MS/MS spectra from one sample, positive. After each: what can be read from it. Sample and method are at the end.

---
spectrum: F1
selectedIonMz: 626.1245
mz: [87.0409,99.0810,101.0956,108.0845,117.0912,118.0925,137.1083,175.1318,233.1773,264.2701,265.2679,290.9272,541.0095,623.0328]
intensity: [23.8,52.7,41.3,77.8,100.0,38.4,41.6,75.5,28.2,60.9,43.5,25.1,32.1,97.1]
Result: Fragments with one fitting formula: 137.1083 C8H13N2+, 99.0810 C6H11O+. No formula scored well. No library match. It comes off at 591 s.

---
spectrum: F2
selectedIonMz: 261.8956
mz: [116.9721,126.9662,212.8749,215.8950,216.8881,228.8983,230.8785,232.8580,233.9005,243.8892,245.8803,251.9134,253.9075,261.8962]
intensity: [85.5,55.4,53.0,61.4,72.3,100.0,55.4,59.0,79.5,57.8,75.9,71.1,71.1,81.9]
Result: Likely inorganic or metal-containing ion. (p = 0.65). It comes off at 594 s.

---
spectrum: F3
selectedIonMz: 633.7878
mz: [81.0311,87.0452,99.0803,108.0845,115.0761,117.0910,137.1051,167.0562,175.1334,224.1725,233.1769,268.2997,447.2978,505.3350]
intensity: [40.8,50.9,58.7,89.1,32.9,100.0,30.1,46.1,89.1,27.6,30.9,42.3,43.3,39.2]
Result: Fragments with one fitting formula: 115.0761 C6H11O2+, 87.0452 C4H7O2+. No formula scored well. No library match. It comes off at 591 s.

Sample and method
Source: Homo sapiens
Instrument: maXis
This injection: cesarean delivery: No; treatment: antibiotic use: Never; clinical group: rotavirus vaccine responder; material: stool; extract: 90% ethanol
Title: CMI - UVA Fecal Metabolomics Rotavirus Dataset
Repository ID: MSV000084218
